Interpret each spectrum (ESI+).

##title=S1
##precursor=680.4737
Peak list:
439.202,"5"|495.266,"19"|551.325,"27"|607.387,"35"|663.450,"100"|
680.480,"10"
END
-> Likely Tris(2,4-di-tert-butylphenyl)phosphate, CC(C)(C)c1ccc(OP(=O)(Oc2ccc(C(C)(C)C)cc2C(C)(C)C)Oc2ccc(C(C)(C)C)cc2C(C)(C)C)c(C(C)(C)C)c1 (C42H63O4P, [M+NH4]+). Class: Organic phosphoric acids and derivatives. Confidence 0.73. Observed at 7.7 min.
Possible structures for C42H63O4P [M+NH4]+ (probability): Tris(2,4-di-tert-butylphenyl)phosphate, CC(C)(C)c1ccc(OP(=O)(Oc2ccc(C(C)(C)C)cc2C(C)(C)C)Oc2ccc(C(C)(C)C)cc2C(C)(C)C)c(C(C)(C)C)c1, p=0.73 | tris(3,5-ditert-butylphenyl) phosphate, CC(C)(C)c1cc(OP(=O)(Oc2cc(C(C)(C)C)cc(C(C)(C)C)c2)Oc2cc(C(C)(C)C)cc(C(C)(C)C)c2)cc(C(C)(C)C)c1, p=0.04 | other, p=0.23
Peak assignments: 439.202 = C26H32O4P+ | 495.266 = C30H40O4P+ (C12H27N lost) | 551.325 = C34H48O4P+ (C8H19N lost) | 663.450 = C42H64O4P+ (NH3 lost) | 680.480 = precursor

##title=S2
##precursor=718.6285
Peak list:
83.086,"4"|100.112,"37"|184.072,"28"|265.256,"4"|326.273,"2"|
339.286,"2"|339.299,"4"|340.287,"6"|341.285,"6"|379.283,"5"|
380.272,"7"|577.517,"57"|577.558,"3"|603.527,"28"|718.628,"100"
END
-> Low-mass fragments fit 100.112 C6H14N+, 83.086 C6H11+. Observed at 7.8 min.

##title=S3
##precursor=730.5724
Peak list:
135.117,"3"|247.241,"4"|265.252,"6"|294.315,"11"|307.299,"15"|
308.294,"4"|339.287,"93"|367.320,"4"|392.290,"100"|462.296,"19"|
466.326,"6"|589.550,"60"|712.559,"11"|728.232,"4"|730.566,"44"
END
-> Composition C41H81NO7P+; not identified further. Class: Glycerophospholipids. Confidence 1.00. Observed at 7.8 min.
Peak assignments: 265.252 = C18H33O+ | 294.315 = C20H40N+ | 307.299 = C21H39O+ | 308.294 = C20H38NO+ | 339.287 = C21H39O3+ | 462.296 = C23H45NO6P+

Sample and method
Source: Mus musculus
Time: 36 weeks of age
Treatment: high-fat diet (54% kcal lard)
Material: sciatic nerve
Strain: BL6 (C57BL/6J)
Method: QTOF positive mode
Genotype: db/+ heterozygote
Project: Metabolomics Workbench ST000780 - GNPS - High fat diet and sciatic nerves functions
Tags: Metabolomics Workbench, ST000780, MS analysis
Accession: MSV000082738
